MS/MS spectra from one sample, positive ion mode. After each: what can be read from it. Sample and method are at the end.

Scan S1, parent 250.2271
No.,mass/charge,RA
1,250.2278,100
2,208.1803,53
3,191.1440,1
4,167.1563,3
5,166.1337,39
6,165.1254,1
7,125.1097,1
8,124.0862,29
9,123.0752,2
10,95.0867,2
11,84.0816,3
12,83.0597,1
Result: Neutral losses: C3H6 to 208.1803. Likely formula C15H27N3 ([M+H]+, ion C15H28N3+). Observed at 2.9 min.

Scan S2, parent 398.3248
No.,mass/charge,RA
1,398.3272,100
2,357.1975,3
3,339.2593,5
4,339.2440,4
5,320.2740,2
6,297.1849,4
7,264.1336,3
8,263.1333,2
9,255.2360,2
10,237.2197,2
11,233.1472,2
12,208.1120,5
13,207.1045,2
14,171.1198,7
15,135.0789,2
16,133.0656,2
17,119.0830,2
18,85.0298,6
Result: No formula scored well. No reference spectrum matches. Observed at 1.5 min.

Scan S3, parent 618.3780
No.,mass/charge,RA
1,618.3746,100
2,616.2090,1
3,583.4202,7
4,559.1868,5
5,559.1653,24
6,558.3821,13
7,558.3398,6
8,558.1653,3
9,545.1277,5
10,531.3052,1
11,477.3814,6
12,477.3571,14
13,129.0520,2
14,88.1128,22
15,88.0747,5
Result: Neutral losses: C2H8NO4P to 477.3571. Fragments with one fitting formula: 88.1128 C5H14N+, 88.0747 C4H10NO+. No formula scored well. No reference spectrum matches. Observed at 3.1 min.

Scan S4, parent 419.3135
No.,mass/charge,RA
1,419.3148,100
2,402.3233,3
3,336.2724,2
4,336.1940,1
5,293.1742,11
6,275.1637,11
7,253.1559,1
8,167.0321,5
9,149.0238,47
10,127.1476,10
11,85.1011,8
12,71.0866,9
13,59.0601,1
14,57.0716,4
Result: Fragment formulas: 293.1742 C17H25O4+, 275.1637 C17H23O3+, 149.0238 C8H5O3+. Likely Diisononyl phthalate, CC(C)CCCCCCOC(=O)c1ccccc1C(=O)OCCCCCCC(C)C or a close isomer (C26H42O4, [M+H]+). Likely class: Benzene and substituted derivatives. Observed at 4.3 min.
Chance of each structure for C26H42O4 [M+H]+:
  76% Diisononyl phthalate, CC(C)CCCCCCOC(=O)c1ccccc1C(=O)OCCCCCCC(C)C
  8% Bis(3,5,5-trimethylhexyl) phthalate, CC(CCOC(=O)c1ccccc1C(=O)OCCC(C)CC(C)(C)C)CC(C)(C)C
  16% something else

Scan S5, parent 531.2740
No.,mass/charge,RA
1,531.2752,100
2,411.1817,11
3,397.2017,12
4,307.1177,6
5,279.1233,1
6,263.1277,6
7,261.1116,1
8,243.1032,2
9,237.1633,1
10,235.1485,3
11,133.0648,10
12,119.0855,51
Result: Tentative composition C33H39O6+. This ion alone may not settle the call. Observed at 2.2 min.

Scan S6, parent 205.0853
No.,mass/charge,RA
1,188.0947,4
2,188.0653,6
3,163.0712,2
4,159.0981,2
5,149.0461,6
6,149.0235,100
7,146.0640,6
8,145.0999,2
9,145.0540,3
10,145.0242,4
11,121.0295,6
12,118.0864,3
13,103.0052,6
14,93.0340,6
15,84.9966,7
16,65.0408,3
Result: Neutral losses: C4H8 to 149.0235. [M+H-H2O]+ of C12H14O4; a weak lead is Monobutyl phthalate, CCCCOC(=O)c1ccccc1C(=O)O or something close to it. Likely class: Benzene and substituted derivatives. A better scan would help confirm this. Observed at 1.4 min.
Chance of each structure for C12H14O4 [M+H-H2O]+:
  46% Monobutyl phthalate, CCCCOC(=O)c1ccccc1C(=O)O
  54% something else

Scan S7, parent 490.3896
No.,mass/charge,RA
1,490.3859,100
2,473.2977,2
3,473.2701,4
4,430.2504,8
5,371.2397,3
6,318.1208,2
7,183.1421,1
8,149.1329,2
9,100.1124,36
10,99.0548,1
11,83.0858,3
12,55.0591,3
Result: Fragments with one fitting formula: 149.1329 C11H17+, 100.1124 C6H14N+, 83.0858 C6H11+. Formula candidates: C30H52NO4+, score 0.36. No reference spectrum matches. Observed at 3.9 min.

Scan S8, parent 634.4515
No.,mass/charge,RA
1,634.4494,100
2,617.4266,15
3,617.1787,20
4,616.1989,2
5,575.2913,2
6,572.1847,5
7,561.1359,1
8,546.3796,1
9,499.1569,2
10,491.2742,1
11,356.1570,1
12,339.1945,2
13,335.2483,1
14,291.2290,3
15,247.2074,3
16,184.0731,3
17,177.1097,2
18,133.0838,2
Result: Neutral losses: NH3 to 617.4266. Peaks explained: 617.4266 C33H61O10+, 356.1570 C13H26NO10+, 339.1945 C22H27O3+. Composition C33H64NO10+; not identified further. Observed at 1.5 min.

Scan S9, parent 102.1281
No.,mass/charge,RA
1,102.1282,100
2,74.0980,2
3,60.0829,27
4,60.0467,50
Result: Tentative composition C6H16N+. Observed at 2.9 min.

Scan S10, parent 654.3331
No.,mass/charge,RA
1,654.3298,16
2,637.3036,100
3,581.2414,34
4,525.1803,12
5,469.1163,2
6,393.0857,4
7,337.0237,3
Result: Peaks explained: 637.3036 C33H51O8P2+, 581.2414 C29H43O8P2+. [M+NH4]+ of C33H50O8P2; best candidate, uncertain: CC(C)(C)c1ccc(OP2(=O)OCC3(CO2)COP(=O)(Oc2ccc(C(C)(C)C)cc2C(C)(C)C)OC3)c(C(C)(C)C)c1. Observed at 2.7 min.
Chance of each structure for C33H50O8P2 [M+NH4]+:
  63% CC(C)(C)c1ccc(OP2(=O)OCC3(CO2)COP(=O)(Oc2ccc(C(C)(C)C)cc2C(C)(C)C)OC3)c(C(C)(C)C)c1
  37% something else

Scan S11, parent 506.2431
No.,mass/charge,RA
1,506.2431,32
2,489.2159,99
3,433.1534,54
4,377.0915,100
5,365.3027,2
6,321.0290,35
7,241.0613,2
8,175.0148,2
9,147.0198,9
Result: Neutral losses: NH3 to 489.2159. Assigned ions: 489.2159 C23H39O7P2+, 377.0915 C15H23O7P2+. Likely formula C23H38O7P2 ([M+NH4]+, ion C23H42NO7P2+). Observed at 2.1 min.
Chance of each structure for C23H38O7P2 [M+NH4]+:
  18% CC(C)(C)c1cc(C(C)(C)C)c(OP2OCC3(CO2)COP(=O)(O)OC3)c(C(C)(C)C)c1 (in silico)
  82% something else

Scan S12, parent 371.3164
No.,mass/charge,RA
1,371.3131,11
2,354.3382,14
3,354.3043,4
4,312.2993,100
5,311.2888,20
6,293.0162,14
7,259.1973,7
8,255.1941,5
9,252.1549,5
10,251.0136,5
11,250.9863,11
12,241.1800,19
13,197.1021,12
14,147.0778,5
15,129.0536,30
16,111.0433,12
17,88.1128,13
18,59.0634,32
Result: Composition C22H43O4+; not identified further. A better scan would help confirm this. Observed at 3.4 min.

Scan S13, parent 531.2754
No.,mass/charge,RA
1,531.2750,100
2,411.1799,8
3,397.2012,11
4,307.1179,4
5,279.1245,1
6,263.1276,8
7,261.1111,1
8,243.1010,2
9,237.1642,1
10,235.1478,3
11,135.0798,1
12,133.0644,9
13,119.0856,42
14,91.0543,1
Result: Fragments with one fitting formula: 119.0856 C9H11+. Formula candidates: C33H39O6+, score 0.37. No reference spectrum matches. Observed at 2.7 min.

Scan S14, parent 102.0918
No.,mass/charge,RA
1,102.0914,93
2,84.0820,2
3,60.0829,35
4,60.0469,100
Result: Tentative composition C5H12NO+. Observed at 2.4 min.

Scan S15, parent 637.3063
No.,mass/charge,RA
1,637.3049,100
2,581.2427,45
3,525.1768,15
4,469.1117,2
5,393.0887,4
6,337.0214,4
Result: Neutral losses: C4H8 to 581.2427. Tentative composition C33H51O8P2+. This ion alone may not settle the call. Observed at 2.8 min.

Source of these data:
Organism: Mus musculus
Study design: Untargeted lipidomics compares hepatic lipid profiles of wild type and knockout mice fed a high fat diet for 10 weeks. Each sample pooled liver tissue from three mice of the same group.
This injection: material: liver; method: QTOF positive mode; medium: high fat diet for 10 weeks; genotype: knockout
Study: Metabolomics Workbench ST000683 - GNPS - Untargeted Lipidomics for hepatic lipid profile wild type versus knockout
